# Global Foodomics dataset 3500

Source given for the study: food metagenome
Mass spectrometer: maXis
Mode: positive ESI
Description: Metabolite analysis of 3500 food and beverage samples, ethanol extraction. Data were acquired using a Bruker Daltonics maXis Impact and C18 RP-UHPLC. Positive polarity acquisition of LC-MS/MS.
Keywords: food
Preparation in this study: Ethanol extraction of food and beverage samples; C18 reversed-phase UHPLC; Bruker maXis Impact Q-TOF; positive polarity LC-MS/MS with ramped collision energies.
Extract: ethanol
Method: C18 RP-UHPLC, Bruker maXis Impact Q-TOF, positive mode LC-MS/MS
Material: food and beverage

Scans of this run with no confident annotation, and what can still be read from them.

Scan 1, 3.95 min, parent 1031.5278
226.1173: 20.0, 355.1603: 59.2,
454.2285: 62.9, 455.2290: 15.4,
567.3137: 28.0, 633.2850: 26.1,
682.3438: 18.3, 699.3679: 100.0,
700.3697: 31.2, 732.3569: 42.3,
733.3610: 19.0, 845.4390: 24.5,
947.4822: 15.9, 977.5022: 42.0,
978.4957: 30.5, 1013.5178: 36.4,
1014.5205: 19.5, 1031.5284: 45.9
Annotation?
Neutral losses: H2O to 1013.5178, 3 H2O to 977.5022. Formula: undetermined. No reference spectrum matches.

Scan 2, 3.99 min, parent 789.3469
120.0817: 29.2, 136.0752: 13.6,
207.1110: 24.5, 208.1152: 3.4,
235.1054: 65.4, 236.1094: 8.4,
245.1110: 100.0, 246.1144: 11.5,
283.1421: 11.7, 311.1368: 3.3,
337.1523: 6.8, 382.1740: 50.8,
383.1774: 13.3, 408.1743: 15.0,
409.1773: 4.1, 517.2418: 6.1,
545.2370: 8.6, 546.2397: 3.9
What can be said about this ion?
[M+H]+ of C40H48N6O11; probably CC(N)C(=O)NC(Cc1ccc(O)cc1)C(=O)NC(Cc1ccccc1)C(=O)NC(Cc1ccc(O)cc1)C(=O)N1CCCC1C(=O)NC(CCC(=O)O)C(=O)O or a near isomer. Likely class: Polypeptides. Estimated probability 0.76.
Peaks:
136.0752 C8H10NO+
120.0817 C8H10N+
Structure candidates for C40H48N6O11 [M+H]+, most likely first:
CC(N)C(=O)NC(Cc1ccc(O)cc1)C(=O)NC(Cc1ccccc1)C(=O)NC(Cc1ccc(O)cc1)C(=O)N1CCCC1C(=O)NC(CCC(=O)O)C(=O)O, p=0.76
something else, p=0.24

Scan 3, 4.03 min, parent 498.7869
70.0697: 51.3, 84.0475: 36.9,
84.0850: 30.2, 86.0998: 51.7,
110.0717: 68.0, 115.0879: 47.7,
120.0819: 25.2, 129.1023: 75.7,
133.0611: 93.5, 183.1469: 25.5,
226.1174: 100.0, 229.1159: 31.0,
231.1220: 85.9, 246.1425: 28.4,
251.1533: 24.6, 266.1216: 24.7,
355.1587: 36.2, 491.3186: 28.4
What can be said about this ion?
By mass alone: 115.0879 C5H11N2O+. Formula: undetermined. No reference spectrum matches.

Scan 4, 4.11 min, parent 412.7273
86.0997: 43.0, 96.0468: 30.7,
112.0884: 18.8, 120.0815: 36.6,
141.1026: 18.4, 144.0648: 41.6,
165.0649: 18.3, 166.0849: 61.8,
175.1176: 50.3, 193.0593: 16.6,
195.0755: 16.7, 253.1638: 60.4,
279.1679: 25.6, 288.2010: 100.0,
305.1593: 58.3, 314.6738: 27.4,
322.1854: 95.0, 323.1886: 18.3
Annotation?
By mass alone: 120.0815 C8H10N+. Possible markers: 120.0815 (phenylalanine immonium). Formula: undetermined. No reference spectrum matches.

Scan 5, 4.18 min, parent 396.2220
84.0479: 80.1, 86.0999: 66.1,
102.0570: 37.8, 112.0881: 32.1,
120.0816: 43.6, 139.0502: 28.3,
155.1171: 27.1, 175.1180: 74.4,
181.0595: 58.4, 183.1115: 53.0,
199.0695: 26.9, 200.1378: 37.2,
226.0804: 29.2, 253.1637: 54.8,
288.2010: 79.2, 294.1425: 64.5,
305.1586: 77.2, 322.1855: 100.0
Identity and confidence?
Neutral losses: C3H9NO2 to 305.1586. By mass alone: 102.0570 C4H8NO2+. Formula: undetermined. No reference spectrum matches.

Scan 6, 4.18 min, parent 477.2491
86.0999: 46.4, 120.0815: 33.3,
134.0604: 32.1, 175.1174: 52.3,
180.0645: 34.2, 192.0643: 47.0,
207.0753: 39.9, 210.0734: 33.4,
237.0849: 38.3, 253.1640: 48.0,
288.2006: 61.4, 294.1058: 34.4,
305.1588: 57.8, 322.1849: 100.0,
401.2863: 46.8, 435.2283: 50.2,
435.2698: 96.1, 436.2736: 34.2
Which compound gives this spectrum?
By mass alone: 120.0815 C8H10N+. Possible markers: 120.0815 (phenylalanine immonium). Formula: undetermined. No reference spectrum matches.

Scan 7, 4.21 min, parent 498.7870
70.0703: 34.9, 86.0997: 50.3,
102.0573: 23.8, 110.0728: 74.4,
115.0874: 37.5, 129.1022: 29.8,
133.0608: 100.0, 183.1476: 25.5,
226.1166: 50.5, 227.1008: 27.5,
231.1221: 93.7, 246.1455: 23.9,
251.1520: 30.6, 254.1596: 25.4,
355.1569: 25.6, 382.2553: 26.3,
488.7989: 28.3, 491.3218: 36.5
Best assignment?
By mass alone: 115.0874 C5H11N2O+. Formula: undetermined. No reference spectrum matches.

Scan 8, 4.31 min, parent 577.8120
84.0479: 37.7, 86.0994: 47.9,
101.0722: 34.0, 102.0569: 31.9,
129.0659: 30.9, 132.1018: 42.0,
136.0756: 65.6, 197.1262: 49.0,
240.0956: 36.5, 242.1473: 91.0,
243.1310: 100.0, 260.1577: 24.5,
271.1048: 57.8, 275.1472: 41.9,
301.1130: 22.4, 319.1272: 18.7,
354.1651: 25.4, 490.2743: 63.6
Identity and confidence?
By mass alone: 102.0569 C4H8NO2+, 101.0722 C4H9N2O+. Formula: undetermined. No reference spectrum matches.

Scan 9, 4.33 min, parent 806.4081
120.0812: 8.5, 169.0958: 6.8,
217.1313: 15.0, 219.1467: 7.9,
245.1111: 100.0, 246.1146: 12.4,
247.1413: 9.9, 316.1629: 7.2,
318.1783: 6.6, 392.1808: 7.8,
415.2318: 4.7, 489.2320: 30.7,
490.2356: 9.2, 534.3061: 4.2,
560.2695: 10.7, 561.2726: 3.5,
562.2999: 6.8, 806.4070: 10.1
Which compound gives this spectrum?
Tentatively CC(NC(=O)C(NC(=O)C(N)Cc1ccccc1)C(C)C)C(=O)N1CCCC1C(=O)NC(Cc1ccccc1)C(=O)N1CCCC1C(=O)NC(CCC(=O)O)C(=O)O or a related isomer (C41H55N7O10, [M+H]+). Estimated probability 0.60.
Peaks:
806.4070 C41H56N7O10+ precursor
247.1413 C9H19N4O4+
219.1467 C8H19N4O3+
120.0812 C8H10N+
Structure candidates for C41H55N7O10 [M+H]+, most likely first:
CC(NC(=O)C(NC(=O)C(N)Cc1ccccc1)C(C)C)C(=O)N1CCCC1C(=O)NC(Cc1ccccc1)C(=O)N1CCCC1C(=O)NC(CCC(=O)O)C(=O)O, p=0.60
something else, p=0.40

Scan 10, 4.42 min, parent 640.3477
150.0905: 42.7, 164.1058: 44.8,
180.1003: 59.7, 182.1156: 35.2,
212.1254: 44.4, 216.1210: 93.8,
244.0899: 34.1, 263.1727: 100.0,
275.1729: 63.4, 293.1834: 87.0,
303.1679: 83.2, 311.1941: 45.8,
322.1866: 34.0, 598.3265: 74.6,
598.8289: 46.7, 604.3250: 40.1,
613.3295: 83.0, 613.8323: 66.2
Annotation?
Formula: undetermined. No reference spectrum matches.

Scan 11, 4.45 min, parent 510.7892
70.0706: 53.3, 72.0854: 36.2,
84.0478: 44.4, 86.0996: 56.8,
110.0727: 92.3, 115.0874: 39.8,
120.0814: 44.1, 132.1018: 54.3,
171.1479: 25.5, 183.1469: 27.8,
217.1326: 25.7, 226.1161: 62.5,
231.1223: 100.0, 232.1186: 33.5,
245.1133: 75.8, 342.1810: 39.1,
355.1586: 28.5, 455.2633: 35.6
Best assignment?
By mass alone: 115.0874 C5H11N2O+. Formula: undetermined. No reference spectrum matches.

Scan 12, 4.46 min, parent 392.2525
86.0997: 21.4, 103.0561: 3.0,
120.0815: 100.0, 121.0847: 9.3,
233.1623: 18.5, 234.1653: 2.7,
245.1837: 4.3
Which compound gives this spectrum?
Tentatively Phe-Leu-Ile, CCC(C)C(NC(=O)C(CC(C)C)NC(=O)C(N)Cc1ccccc1)C(=O)O or a related isomer (C21H33N3O4, [M+H]+). Estimated probability 0.53.
Peaks:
245.1837 C12H25N2O3+
120.0815 C8H10N+

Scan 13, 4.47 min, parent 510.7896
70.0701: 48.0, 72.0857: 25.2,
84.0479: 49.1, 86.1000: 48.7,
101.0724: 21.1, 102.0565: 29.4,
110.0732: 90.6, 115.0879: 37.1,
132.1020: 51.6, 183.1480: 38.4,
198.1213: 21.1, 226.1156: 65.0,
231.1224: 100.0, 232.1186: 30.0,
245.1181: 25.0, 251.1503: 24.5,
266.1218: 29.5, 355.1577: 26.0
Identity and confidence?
By mass alone: 115.0879 C5H11N2O+, 102.0565 C4H8NO2+, 101.0724 C4H9N2O+. Formula: undetermined. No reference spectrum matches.

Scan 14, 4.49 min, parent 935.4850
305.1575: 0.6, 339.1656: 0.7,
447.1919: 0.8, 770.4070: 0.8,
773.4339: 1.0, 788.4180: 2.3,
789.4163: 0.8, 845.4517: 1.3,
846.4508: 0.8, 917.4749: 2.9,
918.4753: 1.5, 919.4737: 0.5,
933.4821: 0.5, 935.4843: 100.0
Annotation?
Neutral losses: H2O to 917.4749, C6H10O5 to 773.4339. Formula: undetermined. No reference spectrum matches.

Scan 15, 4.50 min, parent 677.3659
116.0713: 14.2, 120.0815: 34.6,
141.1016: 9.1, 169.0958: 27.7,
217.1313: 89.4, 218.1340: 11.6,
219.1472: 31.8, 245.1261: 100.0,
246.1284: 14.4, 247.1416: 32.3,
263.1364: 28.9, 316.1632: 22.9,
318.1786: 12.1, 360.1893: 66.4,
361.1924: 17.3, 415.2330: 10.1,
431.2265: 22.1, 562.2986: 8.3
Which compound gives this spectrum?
[M+H]+ of C36H48N6O7; probably CC(NC(=O)C(NC(=O)C(N)Cc1ccccc1)C(C)C)C(=O)N1CCCC1C(=O)NC(Cc1ccccc1)C(=O)N1CCCC1C(=O)O or a near isomer. Estimated probability 0.76.
Peaks:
141.1016 C7H13N2O+
120.0815 C8H10N+
116.0713 C5H10NO2+
Structure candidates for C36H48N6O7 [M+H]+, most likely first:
CC(NC(=O)C(NC(=O)C(N)Cc1ccccc1)C(C)C)C(=O)N1CCCC1C(=O)NC(Cc1ccccc1)C(=O)N1CCCC1C(=O)O, p=0.76
something else, p=0.24

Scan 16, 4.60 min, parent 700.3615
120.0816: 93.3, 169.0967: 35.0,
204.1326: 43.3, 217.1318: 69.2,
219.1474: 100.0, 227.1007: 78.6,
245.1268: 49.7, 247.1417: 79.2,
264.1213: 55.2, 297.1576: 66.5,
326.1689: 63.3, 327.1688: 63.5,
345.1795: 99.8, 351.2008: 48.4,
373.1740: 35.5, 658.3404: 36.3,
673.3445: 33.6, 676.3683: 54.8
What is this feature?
Formula: undetermined. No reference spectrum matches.

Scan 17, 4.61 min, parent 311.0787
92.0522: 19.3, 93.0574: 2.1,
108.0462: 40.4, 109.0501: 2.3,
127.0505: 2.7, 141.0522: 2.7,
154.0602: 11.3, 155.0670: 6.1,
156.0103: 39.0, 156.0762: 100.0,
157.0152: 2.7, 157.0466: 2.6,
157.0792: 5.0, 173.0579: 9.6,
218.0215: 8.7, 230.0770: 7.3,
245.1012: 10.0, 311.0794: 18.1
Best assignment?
Likely Sulfadimethoxine, COc1cc(NS(=O)(=O)c2ccc(N)cc2)nc(OC)n1 (C12H14N4O4S, [M+H]+). Likely class: Benzene and substituted derivatives. Estimated probability 0.79.
Peaks:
311.0794 C12H15N4O4S+ precursor
245.1012 C12H13N4O2+
173.0579 C6H9N2O4+
156.0762 C6H10N3O2+ (piece *Nc1cc(OC)nc(OC)n1)
154.0602 C6H8N3O2+ (piece *Nc1cc(OC)nc(OC)n1)
92.0522 C3H10NS+
Structure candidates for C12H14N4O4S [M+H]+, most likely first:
Sulfadimethoxine, COc1cc(NS(=O)(=O)c2ccc(N)cc2)nc(OC)n1, p=0.79
sulphamoprine, COc1cc(OC)nc(NS(=O)(=O)c2ccc(N)cc2)n1, p=0.09
Sulfadoxine, COc1ncnc(NS(=O)(=O)c2ccc(N)cc2)c1OC, p=0.05
something else, p=0.07

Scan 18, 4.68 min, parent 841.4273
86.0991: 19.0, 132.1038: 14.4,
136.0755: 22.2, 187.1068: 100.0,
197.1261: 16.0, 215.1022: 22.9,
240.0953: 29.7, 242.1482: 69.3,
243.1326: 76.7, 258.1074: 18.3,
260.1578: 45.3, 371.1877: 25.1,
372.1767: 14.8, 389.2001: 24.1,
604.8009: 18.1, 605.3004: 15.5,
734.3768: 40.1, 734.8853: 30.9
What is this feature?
By mass alone: 132.1038 C6H14NO2+. Formula: undetermined. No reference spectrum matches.

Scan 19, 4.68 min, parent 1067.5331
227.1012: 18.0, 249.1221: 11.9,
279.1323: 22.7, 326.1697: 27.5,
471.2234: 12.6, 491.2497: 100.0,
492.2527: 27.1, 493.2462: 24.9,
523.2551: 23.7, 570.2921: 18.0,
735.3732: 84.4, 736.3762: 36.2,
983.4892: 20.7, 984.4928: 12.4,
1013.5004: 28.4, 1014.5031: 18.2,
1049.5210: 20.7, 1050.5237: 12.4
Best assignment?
Tentatively Tomatoside A, CC(CCC1(O)OC2CC3C4CCC5CC(OC6OC(CO)C(OC7OC(CO)C(O)C(O)C7OC7OC(CO)C(O)C(O)C7O)C(O)C6O)CCC5(C)C4CCC3(C)C2C1C)COC1OC(CO)C(O)C(O)C1O or a related isomer (C51H86O24, [M+H-H2O]+). The selected precursor is its M+2 isotope peak. Estimated probability 0.59.

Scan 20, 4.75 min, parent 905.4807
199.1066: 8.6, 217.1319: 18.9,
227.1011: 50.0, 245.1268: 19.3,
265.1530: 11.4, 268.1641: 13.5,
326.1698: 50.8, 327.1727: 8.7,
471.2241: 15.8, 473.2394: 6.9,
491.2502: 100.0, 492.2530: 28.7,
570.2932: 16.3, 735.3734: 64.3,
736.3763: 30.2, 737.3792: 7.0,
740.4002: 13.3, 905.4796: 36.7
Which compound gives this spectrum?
Tentatively CC(NC(=O)C(N)C(C)C)C(=O)N1CCCC1C(=O)NC(Cc1ccccc1)C(=O)N1CCCC1C(=O)NC(CCC(=O)O)C(=O)NC(C(=O)NC(Cc1ccccc1)C(=O)O)C(C)C or a related isomer (C46H64N8O11, [M+H]+). This scan alone may not settle the call. Estimated probability 0.62.
Structure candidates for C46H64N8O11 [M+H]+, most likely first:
CC(NC(=O)C(N)C(C)C)C(=O)N1CCCC1C(=O)NC(Cc1ccccc1)C(=O)N1CCCC1C(=O)NC(CCC(=O)O)C(=O)NC(C(=O)NC(Cc1ccccc1)C(=O)O)C(C)C, p=0.62
something else, p=0.38

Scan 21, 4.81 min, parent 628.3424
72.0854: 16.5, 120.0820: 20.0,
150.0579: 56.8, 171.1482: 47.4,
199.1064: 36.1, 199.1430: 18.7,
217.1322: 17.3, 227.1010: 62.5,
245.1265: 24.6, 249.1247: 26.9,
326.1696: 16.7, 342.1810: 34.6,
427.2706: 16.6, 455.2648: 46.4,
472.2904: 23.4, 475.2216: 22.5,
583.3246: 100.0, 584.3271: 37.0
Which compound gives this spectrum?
Neutral losses: CH3NO to 583.3246. Formula: undetermined. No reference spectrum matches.

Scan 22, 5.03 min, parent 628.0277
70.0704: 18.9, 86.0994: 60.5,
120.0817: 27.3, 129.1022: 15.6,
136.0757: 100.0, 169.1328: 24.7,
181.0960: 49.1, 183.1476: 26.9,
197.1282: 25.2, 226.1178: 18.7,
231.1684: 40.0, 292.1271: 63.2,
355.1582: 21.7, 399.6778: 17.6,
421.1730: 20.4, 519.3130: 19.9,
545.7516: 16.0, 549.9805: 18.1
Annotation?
Neutral losses: C6H6 to 549.9805. Formula: undetermined. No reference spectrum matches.

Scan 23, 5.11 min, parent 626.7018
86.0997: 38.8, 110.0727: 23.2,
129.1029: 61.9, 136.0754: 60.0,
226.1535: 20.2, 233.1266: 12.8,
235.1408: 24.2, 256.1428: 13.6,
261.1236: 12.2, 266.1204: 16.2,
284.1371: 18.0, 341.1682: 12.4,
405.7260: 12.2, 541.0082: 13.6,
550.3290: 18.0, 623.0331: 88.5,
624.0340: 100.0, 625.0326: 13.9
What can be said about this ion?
Formula: undetermined. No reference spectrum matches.

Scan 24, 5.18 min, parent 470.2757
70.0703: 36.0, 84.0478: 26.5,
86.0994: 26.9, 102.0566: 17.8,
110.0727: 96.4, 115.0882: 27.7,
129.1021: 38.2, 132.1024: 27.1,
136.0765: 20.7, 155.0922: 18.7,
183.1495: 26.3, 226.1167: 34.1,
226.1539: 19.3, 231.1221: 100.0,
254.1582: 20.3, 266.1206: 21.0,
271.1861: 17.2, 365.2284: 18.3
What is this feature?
By mass alone: 115.0882 C5H11N2O+, 102.0566 C4H8NO2+. Formula: undetermined. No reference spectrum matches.

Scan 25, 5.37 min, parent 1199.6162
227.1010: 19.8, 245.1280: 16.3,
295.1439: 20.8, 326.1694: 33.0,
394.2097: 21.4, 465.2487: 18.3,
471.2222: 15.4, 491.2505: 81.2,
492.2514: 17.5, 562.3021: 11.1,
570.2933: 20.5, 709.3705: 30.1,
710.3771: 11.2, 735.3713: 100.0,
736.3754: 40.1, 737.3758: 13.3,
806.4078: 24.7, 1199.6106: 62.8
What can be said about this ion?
Best ion formula, uncertain: C64H83N10O13+. Estimated probability 0.66.
Structure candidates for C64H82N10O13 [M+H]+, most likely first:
CC(NC(=O)C(NC(=O)C(Cc1ccccc1)NC(=O)C(N)Cc1ccccc1)C(C)C)C(=O)N1CCCC1C(=O)NC(Cc1ccccc1)C(=O)N1CCCC1C(=O)NC(CCC(=O)O)C(=O)NC(C(=O)NC(Cc1ccccc1)C(=O)O)C(C)C (in silico), p=0.11
something else, p=0.89
